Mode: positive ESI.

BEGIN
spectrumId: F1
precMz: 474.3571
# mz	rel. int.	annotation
107.0876	0.025
123.0332	0.028
124.0424	0.024
127.0752	0.037	C7H11O2+
129.1010	0.031
132.1075	0.025
135.0458	0.044	C8H7O2+
153.0397	0.023
155.0681	0.115
192.1454	0.030
193.0871	0.057	C11H13O3+
209.0744	0.023
248.0900	0.041	C13H14NO4+
309.2780	0.032	C20H37O2+
362.2296	0.280	C21H32NO4+
363.2277	0.057
417.2887	0.041
430.1825	0.028
441.3314	0.024
471.3622	0.082
472.3744	0.042
474.3560	1.000	precursor
END
Best ion formula, uncertain: C29H48NO4+. tR 768 s.

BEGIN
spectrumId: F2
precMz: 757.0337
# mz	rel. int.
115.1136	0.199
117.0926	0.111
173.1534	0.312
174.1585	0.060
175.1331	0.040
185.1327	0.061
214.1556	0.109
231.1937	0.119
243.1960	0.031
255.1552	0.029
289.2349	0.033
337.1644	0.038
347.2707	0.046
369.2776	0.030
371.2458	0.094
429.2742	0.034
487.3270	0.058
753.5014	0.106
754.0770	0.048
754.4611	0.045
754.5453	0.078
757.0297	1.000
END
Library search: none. No confident formula. By mass alone: 117.0926 C6H13O2+, 115.1136 C7H15O+. tR 738 s.

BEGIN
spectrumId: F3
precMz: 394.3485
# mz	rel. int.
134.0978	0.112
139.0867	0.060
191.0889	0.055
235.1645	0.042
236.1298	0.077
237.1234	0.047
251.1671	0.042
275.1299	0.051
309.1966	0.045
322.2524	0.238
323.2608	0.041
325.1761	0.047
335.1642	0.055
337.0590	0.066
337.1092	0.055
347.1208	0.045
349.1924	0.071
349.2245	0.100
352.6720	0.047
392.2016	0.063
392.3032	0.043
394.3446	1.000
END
Ion formula C28H44N+; adduct and structure open. A better scan would help confirm this. tR 833 s.

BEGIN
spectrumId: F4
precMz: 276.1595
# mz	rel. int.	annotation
139.9859	0.014
147.0691	0.024
148.0955	0.015	C6H14NO3+
159.0979	0.016
160.0783	0.018
160.1120	0.023	C11H14N+
186.0919	0.016	C12H12NO+
191.0893	0.016
201.1281	0.019	C14H17O+
202.1243	0.148	C13H16NO+
203.1266	0.065
220.0980	0.087	C12H14NO3+
234.1067	0.024
235.0965	0.015
246.1120	0.092	C14H16NO3+
247.1180	0.026
251.0834	0.017
260.1270	0.284	C15H18NO3+
261.1343	0.224
262.1400	0.053
274.2722	0.023
276.1585	1.000	precursor
END
Likely formula C16H21NO3 ([M+H]+, ion C16H22NO3+). tR 656 s.

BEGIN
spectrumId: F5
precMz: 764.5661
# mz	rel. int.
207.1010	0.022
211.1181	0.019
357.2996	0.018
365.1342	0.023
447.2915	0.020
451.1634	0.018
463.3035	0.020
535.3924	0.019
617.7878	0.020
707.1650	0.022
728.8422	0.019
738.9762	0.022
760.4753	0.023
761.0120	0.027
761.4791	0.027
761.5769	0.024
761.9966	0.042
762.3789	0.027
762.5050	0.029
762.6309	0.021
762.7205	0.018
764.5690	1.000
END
Best ion formula, uncertain: C42H79NNaO9+. Another ion of the same compound would help confirm this. tR 820 s.

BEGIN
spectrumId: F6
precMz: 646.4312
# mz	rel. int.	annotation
189.1252	0.044
207.1407	0.041
216.1366	0.118
234.1476	0.149
235.1541	0.042	C11H23O5+
244.1345	0.075	C15H18NO2+
262.1429	0.105
280.1559	0.233	C15H22NO4+
281.1563	0.056
298.1618	0.082
305.1697	0.057	C16H26NaO4+
309.2813	0.043	C20H37O2+
414.2588	0.093
474.2816	0.203	C25H41NNaO6+
475.2854	0.059
526.3924	0.055
534.3019	0.120	C27H45NNaO8+
535.3073	0.042
586.4056	0.319	C33H57NNaO6+
587.4090	0.125
644.4092	0.092
646.4276	1.000	precursor
END
Likely formula C35H61NO8 ([M+Na]+, ion C35H61NNaO8+). tR 754 s.

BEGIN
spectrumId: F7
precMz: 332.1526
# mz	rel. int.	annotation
95.0879	0.014
105.0329	0.218	C7H5O+ benzoyl
106.0375	0.022
122.9332	0.014
149.0187	0.014
149.0589	1.000	C9H9O2+
149.1051	0.013
149.1642	0.011
150.0626	0.141
151.0645	0.020
158.9718	0.011
201.8905	0.011
209.8996	0.012
233.8113	0.011
247.1261	0.012
252.8780	0.011
268.9008	0.016
271.0898	0.012
277.8511	0.018
303.1208	0.013
313.1156	0.016
316.9667	0.014
END
Likely Diethylene glycol dibenzoate, O=C(OCCOCCOC(=O)c1ccccc1)c1ccccc1 (C18H18O5, [M+NH4]+). A better scan would help confirm this. tR 1014 s.
Possible structures for C18H18O5 [M+NH4]+ (probability): Diethylene glycol dibenzoate, O=C(OCCOCCOC(=O)c1ccccc1)c1ccccc1, p=0.81; not listed, p=0.19

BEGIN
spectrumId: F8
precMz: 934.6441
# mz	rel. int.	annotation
219.1726	0.205	C15H23O+
415.1738	0.795
416.1765	0.267
471.2343	0.773
472.2381	0.345
527.3018	1.000	C31H43O7+
528.3016	0.391	C30H42NO7+
563.2263	0.243
581.2397	0.717	C32H37O10+
582.2339	0.283	C31H36NO10+
583.3557	0.143
584.3585	0.143	C34H50NO7+
619.2958	0.252
637.2977	0.596	C36H45O10+
638.3020	0.385	C35H44NO10+
639.4196	0.239	C39H59O7+
675.3528	0.358
693.3649	0.272	C40H53O10+
731.4110	0.239
749.4194	0.313	C44H61O10+
750.4290	0.149	C43H60NO10+
934.6567	0.141
END
Best ion formula, uncertain: C56H88NO10+. tR 774 s.

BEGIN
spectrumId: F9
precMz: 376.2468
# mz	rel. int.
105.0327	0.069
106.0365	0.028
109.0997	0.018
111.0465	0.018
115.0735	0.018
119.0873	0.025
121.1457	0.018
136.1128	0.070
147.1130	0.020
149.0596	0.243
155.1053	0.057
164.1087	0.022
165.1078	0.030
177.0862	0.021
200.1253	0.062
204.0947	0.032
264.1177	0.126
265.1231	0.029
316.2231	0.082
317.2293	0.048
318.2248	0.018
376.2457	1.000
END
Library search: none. No confident formula. Precursor loses C2H4O2 to 316.2231. By mass alone: 136.1128 C9H14N+. tR 692 s.

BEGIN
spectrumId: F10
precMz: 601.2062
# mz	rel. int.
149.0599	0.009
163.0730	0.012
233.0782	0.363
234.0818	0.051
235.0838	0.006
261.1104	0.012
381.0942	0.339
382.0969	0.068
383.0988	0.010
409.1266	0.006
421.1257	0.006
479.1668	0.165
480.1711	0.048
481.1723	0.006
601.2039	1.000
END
Best ion formula, uncertain: C32H34NaO10+. Another ion of the same compound would help confirm this. tR 679 s.

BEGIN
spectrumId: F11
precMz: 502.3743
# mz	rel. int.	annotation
109.1016	0.087	C8H13+
121.0652	0.832	C8H9O+
133.0855	0.306
147.0797	0.218	C10H11O+
163.1144	0.081
165.0909	0.580	C10H13O2+
177.1141	0.166
209.1154	0.281	C12H17O3+
247.2044	1.000	C17H27O+
248.2092	0.168
253.1507	0.108
271.1513	0.113
273.2221	0.076	C19H29O+
291.2319	0.967
292.2334	0.227
316.1887	0.074
359.2060	0.662	C18H31O7+
360.2079	0.154
457.2083	0.071
485.3373	0.214
486.3441	0.069	C26H48NO7+
499.2961	0.080
END
Tentatively CCCCCCCCCc1ccc(OCCOCCOCCOCCOCCOCCO)cc1 or a related isomer (C27H48O7, [M+NH4]+). Class: Benzene and substituted derivatives. tR 693 s.
Possible structures for C27H48O7 [M+NH4]+ (probability): CCCCCCCCCc1ccc(OCCOCCOCCOCCOCCOCCO)cc1, p=0.37; CCCCCCC(C)(C)c1ccc(OCCOCCOCCOCCOCCOCCO)cc1, p=0.29; CCC(C)CCC(CC)c1ccc(OCCOCCOCCOCCOCCOCCO)cc1, p=0.04; not listed, p=0.30

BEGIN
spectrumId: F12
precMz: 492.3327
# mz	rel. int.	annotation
129.0673	0.046
131.0858	0.065	C10H11+
137.0596	0.043	C8H9O2+
159.1186	0.045	C12H15+
173.1319	1.000	C13H17+
174.1365	0.200
185.1328	0.216	C14H17+
193.0838	0.037
199.1507	0.035
207.0968	0.036
237.1058	0.059
255.2109	0.071	C19H27+
275.2737	0.038
327.2315	0.201	C22H31O2+
328.2303	0.055	C21H30NO2+
375.2822	0.051
433.3528	0.041
435.2687	0.048
435.3027	0.066
445.3499	0.047
446.3418	0.045
489.3590	0.056
END
Likely formula C28H42O6 ([M+NH4]+, ion C28H46NO6+). Class: Prenol lipids. tR 715 s.
Possible structures for C28H42O6 [M+NH4]+ (probability): CC(=O)OCCOCCOCCOC(=O)C1(C)CCCC2(C)c3ccc(C(C)C)cc3CCC12 (in silico), p=0.16; COC(=O)CCOCCOCCOC(=O)C1(C)CCCC2(C)c3ccc(C(C)C)cc3CCC12 (in silico), p=0.03; not listed, p=0.81

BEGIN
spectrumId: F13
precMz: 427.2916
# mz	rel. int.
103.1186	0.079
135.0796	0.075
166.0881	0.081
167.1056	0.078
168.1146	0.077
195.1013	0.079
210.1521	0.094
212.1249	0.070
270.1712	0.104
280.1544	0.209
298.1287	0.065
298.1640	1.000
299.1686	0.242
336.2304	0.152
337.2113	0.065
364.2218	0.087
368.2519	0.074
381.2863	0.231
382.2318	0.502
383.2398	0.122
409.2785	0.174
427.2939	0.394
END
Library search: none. Ranked ion formulas (unconfirmed): C21H39N4O5+ 0.40. Precursor loses H2O to 409.2785, C2H7N to 382.2318, CH2O2 to 381.2863, C3H9NO2 to 336.2304. tR 855 s.

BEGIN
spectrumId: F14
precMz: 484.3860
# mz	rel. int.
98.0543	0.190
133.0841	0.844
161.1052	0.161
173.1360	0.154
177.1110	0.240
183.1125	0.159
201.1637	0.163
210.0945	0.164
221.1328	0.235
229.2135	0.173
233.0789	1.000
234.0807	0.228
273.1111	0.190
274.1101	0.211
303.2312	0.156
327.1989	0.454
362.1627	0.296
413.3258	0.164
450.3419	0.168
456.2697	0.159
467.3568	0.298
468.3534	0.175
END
Best ion formula, uncertain: C24H54NO8+. tR 664 s.

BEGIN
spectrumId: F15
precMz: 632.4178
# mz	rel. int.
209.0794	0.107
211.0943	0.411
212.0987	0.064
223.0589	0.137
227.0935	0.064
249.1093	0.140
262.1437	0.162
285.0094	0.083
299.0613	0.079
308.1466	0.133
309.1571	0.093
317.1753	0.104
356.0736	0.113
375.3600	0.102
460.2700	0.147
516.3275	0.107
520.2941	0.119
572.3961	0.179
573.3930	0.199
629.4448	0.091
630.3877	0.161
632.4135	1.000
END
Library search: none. No confident formula. Precursor loses C2H4O2 to 572.3961. tR 740 s.

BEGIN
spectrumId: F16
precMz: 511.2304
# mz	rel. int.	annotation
123.0423	0.032
165.0764	0.036	C6H13O5+
173.0561	0.042	C9H10NaO2+
233.0774	0.208	C11H14NaO4+
239.1449	0.042	C17H19O+
244.1189	0.031
245.1385	0.038
261.1085	0.166	C13H18NaO4+
275.2404	0.046
301.1444	0.094
337.1210	0.049
351.3011	0.032
389.1903	0.249	C20H30NaO6+
390.2064	0.086
391.2665	0.032
422.3473	0.031
448.2689	0.035
477.1272	0.036
508.3330	0.070
509.2999	0.039
509.3391	0.081
511.2280	1.000	precursor
END
Best ion formula, uncertain: C27H36NaO8+. tR 687 s.

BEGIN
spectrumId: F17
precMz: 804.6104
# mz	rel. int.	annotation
97.1015	0.098	C7H13+
113.0593	0.065	C6H9O2+
117.0920	0.157	C6H13O2+
133.0864	1.000	C6H13O3+
134.0892	0.119
175.0964	0.111	C8H15O4+
177.1124	0.620	C8H17O4+
197.2235	0.085
221.1384	0.174	C10H21O5+
223.1416	0.104
237.1116	0.124	C13H17O4+
241.2488	0.141
285.2769	0.175	C18H37O2+
286.2806	0.070
314.2832	0.066	C22H36N+
329.3105	0.220
365.1347	0.073
633.4544	0.076
787.5834	0.094	C40H83O14+
788.5710	0.164	C39H82NO14+
801.5277	0.080
802.0833	0.083
END
Best ion formula, uncertain: C40H86NO14+. A better scan would help confirm this. tR 748 s.

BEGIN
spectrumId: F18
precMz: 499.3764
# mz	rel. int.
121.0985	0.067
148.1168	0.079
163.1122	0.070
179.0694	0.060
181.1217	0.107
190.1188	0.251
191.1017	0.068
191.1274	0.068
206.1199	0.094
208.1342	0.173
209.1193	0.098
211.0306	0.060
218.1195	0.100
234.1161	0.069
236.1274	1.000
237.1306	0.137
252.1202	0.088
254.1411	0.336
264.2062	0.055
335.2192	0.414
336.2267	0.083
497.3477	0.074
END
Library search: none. Ranked ion formulas (unconfirmed): C27H51N2O6+ 0.09. tR 720 s.

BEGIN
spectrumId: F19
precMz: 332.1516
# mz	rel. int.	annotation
103.0158	0.055
105.0341	0.290	C7H5O+
106.0290	0.053
107.9279	0.053
131.9781	0.046
134.0109	0.036
147.8879	0.041
149.0596	1.000	C9H9O2+
149.0998	0.037
150.0618	0.247
162.0473	0.037
165.0410	0.060
168.1030	0.052	C9H14NO2+
171.9677	0.054
234.9106	0.058
236.8824	0.064
252.9583	0.039
277.8674	0.036
306.9289	0.043
315.8826	0.038
328.8308	0.041
END
Tentatively Diethylene glycol dibenzoate, O=C(OCCOCCOC(=O)c1ccccc1)c1ccccc1 (C18H18O5, [M+NH4]+). A better scan would help confirm this. tR 894 s.
Possible structures for C18H18O5 [M+NH4]+ (probability): Diethylene glycol dibenzoate, O=C(OCCOCCOC(=O)c1ccccc1)c1ccccc1, p=0.66; not listed, p=0.34

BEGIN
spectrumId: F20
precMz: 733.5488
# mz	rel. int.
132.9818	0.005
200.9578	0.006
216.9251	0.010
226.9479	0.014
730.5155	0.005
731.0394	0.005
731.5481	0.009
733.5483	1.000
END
Best ion formula, uncertain: C38H78NaO11+. Another ion of the same compound would help confirm this. tR 848 s.

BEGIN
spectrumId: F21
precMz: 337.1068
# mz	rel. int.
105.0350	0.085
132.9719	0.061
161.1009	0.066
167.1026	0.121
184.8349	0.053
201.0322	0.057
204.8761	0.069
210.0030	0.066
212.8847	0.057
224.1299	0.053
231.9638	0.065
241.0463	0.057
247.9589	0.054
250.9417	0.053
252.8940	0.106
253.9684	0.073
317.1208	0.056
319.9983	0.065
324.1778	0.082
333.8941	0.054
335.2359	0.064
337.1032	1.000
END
Best ion formula, uncertain: C18H18NaO5+. Another ion of the same compound would help confirm this. tR 901 s.

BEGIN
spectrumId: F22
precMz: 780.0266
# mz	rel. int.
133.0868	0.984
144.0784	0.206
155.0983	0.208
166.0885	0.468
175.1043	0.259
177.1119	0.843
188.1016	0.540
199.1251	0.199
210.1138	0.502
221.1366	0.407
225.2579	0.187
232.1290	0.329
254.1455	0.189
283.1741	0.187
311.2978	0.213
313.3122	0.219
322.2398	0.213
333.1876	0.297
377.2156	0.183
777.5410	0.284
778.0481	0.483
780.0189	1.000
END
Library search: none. No confident formula. tR 812 s.

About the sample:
Source given for the study: Colostethus panamansis
Mass spectrometer: maXis
Sample: extract: ethyl acetate; medium: R2A broth; setting: dorsal skin
Data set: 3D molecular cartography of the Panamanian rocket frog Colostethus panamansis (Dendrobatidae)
